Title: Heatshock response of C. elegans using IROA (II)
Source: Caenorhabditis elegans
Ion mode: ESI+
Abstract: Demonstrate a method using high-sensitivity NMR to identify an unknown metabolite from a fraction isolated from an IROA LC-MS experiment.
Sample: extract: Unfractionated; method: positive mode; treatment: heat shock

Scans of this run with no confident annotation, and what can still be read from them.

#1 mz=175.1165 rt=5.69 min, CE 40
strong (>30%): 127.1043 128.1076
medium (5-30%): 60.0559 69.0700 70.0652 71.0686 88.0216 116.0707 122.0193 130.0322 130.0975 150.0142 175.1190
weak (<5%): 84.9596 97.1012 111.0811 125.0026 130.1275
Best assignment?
By mass alone: 69.0700 C5H9+. The spectrum may be mixed.

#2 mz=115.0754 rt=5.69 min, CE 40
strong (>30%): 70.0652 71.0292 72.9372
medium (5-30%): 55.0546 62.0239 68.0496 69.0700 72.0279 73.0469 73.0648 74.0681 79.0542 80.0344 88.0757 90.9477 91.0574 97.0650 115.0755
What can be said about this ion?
Losses from the precursor: C2H2O to 73.0648, CH2O2 to 69.0700. By mass alone: 97.0650 C6H9O+, 73.0648 C4H9O+, 70.0652 C4H8N+, 69.0700 C5H9+, 68.0496 C4H6N+, 55.0546 C4H7+. Often a marker: 70.0652 (proline immonium); isomers are possible.

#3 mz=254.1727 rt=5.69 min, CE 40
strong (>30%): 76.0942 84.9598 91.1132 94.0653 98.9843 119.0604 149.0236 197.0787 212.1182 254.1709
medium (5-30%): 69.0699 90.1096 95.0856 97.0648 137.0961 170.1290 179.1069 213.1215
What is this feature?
By mass alone: 69.0699 C5H9+.

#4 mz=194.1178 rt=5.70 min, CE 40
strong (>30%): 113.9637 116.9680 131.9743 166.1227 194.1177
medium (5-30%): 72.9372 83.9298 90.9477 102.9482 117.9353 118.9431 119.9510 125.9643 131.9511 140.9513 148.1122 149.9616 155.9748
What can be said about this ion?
Ion formula probably C11H16NO2+. The call may need more than this one scan. Much of the strong signal is not assigned to this ion.

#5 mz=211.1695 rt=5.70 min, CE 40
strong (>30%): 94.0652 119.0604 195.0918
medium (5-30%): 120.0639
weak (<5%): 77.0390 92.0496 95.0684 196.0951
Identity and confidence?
Unassigned. The spectrum may be mixed.

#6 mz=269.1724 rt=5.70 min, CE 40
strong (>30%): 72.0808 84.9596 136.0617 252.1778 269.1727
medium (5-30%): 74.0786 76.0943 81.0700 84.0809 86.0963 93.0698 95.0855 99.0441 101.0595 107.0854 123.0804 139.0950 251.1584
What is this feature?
By mass alone: 136.0617 C5H6N5+, 101.0595 C5H9O2+, 86.0963 C5H12N+, 84.0809 C5H10N+, 72.0808 C4H10N+. Often a marker: 136.0617 (protonated adenine), 84.0809 (lysine or pipecolate immonium); isomers are possible.

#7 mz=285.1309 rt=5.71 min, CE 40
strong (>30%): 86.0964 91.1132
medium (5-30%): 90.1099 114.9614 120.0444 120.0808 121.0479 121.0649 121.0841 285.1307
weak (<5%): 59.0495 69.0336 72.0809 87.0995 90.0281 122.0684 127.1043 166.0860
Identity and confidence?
By mass alone: 121.0649 C8H9O+, 120.0808 C8H10N+, 86.0964 C5H12N+. Often a marker: 120.0808 (phenylalanine immonium), 86.0964 (leucine or isoleucine immonium); isomers are possible.

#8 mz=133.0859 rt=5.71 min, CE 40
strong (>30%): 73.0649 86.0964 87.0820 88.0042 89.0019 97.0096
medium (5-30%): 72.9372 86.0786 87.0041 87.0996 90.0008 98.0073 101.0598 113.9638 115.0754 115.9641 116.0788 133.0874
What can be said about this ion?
Losses from the precursor: H2O to 115.0754, C2H4O2 to 73.0649. By mass alone: 115.0754 C6H11O2+, 101.0598 C5H9O2+, 73.0649 C4H9O+.

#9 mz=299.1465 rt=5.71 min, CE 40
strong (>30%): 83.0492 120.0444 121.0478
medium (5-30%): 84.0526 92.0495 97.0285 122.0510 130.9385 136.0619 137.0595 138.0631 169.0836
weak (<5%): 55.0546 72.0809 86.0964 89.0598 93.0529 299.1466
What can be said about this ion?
By mass alone: 136.0619 C5H6N5+, 97.0285 C5H5O2+, 92.0495 C6H6N+, 83.0492 C5H7O+.

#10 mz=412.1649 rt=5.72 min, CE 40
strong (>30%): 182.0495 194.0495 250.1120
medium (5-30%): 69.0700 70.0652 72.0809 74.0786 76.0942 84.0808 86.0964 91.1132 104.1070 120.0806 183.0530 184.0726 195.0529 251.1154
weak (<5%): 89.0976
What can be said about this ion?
Losses from the precursor: C6H10O5 to 250.1120. By mass alone: 120.0806 C8H10N+, 104.1070 C5H14NO+, 86.0964 C5H12N+, 84.0808 C5H10N+, 72.0809 C4H10N+, 70.0652 C4H8N+, 69.0700 C5H9+.

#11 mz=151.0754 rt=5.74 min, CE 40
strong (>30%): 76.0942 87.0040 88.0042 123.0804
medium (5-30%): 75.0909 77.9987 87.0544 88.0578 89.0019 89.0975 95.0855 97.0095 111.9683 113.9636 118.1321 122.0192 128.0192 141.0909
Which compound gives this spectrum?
Ion formula probably C9H11O2+. Much of the strong signal is not assigned to this ion. The spectrum may be mixed.

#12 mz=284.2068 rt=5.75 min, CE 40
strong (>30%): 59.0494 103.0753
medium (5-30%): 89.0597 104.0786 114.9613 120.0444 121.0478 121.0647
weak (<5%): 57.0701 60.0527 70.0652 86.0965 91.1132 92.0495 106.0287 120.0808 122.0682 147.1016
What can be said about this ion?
[M+NH4]+ of C12H26O6, probably 2,5,8,11,14,17-Hexaoxaoctadecane, COCCOCCOCCOCCOCCOC. Class: Organooxygen compounds.
Fragment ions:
- 59.0494: C3H7O+
- 89.0597: C4H9O2+ from *COCCOC
- 103.0753: C5H11O2+ from *CCOCCOC
- 121.0647: C8H9O+ (C4H21NO5 lost)
- 147.1016: C7H15O3+ from *CCOCCOCCOC
Candidates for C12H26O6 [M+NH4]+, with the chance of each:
- 2,5,8,11,14,17-Hexaoxaoctadecane, COCCOCCOCCOCCOCCOC: 0.81
- other: 0.19

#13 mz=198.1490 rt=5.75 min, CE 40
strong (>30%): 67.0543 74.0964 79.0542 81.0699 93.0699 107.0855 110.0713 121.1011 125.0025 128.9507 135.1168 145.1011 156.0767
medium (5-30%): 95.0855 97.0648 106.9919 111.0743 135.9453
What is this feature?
Ion formula probably C11H20NO2+.
Fragment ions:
- 67.0543: C5H7+ (C6H13NO2 lost)
- 74.0964: C4H12N+ (C7H8O2 lost)
- 79.0542: C6H7+ (C5H13NO2 lost)
- 81.0699: C6H9+ (C5H11NO2 lost)
- 93.0699: C7H9+ (C4H11NO2 lost)
- 95.0855: C7H11+ (C4H9NO2 lost)
- 97.0648: C6H9O+ (C5H11NO lost)
- 107.0855: C8H11+ (C3H9NO2 lost)
- 121.1011: C9H13+ (C2H7NO2 lost)
- 135.1168: C10H15+ (CH5NO2 lost)
- 145.1011: C11H13+ (2 H2O + NH3 lost)

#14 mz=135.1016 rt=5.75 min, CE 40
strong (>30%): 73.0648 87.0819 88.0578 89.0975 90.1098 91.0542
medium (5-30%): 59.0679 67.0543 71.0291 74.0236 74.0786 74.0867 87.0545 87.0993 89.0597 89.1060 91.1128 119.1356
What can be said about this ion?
C6H15O3+; most likely C6H14O3 as [M+H]+. No structure assigned.

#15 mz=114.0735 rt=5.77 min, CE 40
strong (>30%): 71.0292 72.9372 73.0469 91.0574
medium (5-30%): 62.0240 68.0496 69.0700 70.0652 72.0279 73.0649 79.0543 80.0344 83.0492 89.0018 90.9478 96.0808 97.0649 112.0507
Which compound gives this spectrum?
Unassigned. The spectrum may be mixed.
